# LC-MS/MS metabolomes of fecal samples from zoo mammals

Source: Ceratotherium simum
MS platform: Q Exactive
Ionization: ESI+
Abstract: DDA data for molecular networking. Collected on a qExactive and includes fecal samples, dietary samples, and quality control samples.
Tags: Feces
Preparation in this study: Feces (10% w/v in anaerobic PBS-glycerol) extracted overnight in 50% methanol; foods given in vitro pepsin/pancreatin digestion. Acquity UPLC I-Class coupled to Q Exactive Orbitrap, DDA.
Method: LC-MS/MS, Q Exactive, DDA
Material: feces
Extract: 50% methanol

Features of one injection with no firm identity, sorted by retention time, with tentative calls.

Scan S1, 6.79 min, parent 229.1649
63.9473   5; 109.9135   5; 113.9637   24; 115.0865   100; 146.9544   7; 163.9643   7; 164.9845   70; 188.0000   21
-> The ion is C10H21N4O2+.

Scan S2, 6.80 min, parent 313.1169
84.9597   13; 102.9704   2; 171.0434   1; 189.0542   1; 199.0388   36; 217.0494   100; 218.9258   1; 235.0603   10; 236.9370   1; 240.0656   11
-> Candidate ion formulas, none certain: C17H17N2O4+ (score 0.87, explains 67%). If right, neutral C17H16N2O4, [M+H]+. Assuming C17H17N2O4+: fragment formulas: 240.0656 C14H10NO3+, 217.0494 C12H9O4+, 199.0388 C12H7O3+.

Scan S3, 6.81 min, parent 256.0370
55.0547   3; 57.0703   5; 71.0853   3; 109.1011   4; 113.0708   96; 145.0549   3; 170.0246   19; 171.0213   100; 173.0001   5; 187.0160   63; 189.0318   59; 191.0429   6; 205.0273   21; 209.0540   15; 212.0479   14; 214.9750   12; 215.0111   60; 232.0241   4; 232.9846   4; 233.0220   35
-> Mass differences fit CO2 to 212.0479. By mass alone: 113.0708 C5H9N2O+.

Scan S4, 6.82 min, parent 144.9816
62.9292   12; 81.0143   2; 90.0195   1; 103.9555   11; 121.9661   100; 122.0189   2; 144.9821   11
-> Likely inorganic or metal-containing ion.

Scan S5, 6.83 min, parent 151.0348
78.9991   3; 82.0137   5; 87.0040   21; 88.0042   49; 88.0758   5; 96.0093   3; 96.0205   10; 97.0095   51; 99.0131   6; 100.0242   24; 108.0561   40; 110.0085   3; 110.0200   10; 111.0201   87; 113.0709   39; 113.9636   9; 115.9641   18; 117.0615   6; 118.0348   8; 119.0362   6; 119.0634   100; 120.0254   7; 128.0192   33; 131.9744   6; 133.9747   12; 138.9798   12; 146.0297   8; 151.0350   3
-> Not annotated.

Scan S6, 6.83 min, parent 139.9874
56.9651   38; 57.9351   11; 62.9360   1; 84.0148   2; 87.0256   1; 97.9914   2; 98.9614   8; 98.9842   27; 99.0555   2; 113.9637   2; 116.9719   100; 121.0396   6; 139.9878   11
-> Likely inorganic or metal-containing ion.

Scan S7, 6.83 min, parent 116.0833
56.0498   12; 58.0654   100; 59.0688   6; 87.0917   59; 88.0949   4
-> By mass alone: 58.0654 C3H8N+, 56.0498 C3H6N+.

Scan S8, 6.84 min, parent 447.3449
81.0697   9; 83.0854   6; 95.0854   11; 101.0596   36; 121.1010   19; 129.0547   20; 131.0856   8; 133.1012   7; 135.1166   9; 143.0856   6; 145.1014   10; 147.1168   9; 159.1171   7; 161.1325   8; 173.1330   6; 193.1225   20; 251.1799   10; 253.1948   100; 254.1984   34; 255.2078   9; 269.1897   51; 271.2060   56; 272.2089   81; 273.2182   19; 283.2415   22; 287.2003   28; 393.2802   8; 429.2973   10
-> Tentative composition C28H47O4+. Much of the strong signal is not assigned to this ion.

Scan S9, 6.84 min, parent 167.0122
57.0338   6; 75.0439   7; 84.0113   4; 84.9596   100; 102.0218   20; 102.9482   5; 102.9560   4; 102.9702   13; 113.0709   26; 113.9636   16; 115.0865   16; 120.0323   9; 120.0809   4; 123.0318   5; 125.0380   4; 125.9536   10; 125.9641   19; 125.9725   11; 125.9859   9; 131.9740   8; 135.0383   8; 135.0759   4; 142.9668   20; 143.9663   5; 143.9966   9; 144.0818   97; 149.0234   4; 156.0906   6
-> Probably not a sample metabolite as such: calcium adduct ion, CaC5H7N2O2+.

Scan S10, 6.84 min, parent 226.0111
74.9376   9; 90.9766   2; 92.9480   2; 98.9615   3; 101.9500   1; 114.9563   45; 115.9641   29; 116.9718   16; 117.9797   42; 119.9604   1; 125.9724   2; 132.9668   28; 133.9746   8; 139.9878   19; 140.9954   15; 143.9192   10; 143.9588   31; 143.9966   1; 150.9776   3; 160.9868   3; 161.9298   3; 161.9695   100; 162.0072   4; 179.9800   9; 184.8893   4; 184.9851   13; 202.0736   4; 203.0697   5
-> Likely inorganic or metal-containing ion.

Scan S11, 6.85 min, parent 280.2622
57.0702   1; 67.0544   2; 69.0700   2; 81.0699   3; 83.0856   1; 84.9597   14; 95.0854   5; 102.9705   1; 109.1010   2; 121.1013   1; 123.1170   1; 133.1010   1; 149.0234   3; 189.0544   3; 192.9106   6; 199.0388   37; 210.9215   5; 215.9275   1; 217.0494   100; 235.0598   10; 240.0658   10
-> Tentative composition C18H34NO+. Another ion of the same compound would help confirm this. Much of the strong signal is not assigned to this ion.

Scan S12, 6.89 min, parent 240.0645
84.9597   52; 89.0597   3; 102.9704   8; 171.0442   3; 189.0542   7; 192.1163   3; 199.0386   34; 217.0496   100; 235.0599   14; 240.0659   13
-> Probably not a sample metabolite as such: calcium adduct ion, CaC8H14N3O3+.

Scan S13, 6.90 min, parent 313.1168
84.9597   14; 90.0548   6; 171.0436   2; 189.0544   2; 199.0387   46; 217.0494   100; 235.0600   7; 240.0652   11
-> Candidate ion formulas, none certain: C17H17N2O4+ (score 0.82, explains 79%). If right, neutral C17H16N2O4, [M+H]+. Assuming C17H17N2O4+: fragments: 240.0652 C14H10NO3+, 217.0494 C12H9O4+, 199.0387 C12H7O3+, 90.0548 C3H8NO2+.

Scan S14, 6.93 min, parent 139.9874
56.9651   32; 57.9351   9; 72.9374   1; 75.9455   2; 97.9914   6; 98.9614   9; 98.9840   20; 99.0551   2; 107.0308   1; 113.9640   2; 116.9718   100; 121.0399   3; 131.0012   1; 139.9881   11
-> Likely inorganic or metal-containing ion.

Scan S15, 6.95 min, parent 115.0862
56.0498   3 [C3H6N+ (loss of C2H5NO)]; 58.0654   21 [C3H8N+ (loss of C2H3NO)]; 87.0916   14 [C4H11N2+ (loss of CO)]; 115.0865   100 [precursor]
-> Ion C5H11N2O+, likely [M+H]+ of C5H10N2O; structure open.
Chance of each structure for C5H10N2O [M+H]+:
  1,3-Dimethyl-2-imidazolidinone, CN1CCN(C)C1=O (0.34)
  1-methylpiperazin-2-one, CN1CCNCC1=O (0.07)
  not listed (0.59)

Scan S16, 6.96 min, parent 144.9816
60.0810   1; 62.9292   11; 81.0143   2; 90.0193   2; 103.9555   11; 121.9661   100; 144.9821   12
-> Likely inorganic or metal-containing ion.

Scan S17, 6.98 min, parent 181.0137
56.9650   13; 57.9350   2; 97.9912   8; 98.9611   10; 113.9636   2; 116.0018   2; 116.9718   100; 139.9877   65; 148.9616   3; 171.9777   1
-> Likely inorganic or metal-containing ion.

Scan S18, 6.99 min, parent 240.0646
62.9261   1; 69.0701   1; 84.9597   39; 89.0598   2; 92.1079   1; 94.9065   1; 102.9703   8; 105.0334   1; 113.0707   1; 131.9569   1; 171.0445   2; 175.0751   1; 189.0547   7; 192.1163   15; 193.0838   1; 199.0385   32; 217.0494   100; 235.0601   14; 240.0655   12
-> Probably not a sample metabolite as such: calcium adduct ion, CaC8H14N3O3+.

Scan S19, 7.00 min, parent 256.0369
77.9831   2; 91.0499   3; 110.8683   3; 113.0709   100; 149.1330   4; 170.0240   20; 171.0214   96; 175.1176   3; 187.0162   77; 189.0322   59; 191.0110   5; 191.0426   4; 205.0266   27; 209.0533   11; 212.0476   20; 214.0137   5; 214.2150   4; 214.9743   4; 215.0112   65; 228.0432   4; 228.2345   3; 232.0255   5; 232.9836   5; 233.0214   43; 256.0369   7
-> Mass differences fit CO2 to 212.0476. By mass alone: 113.0709 C5H9N2O+.
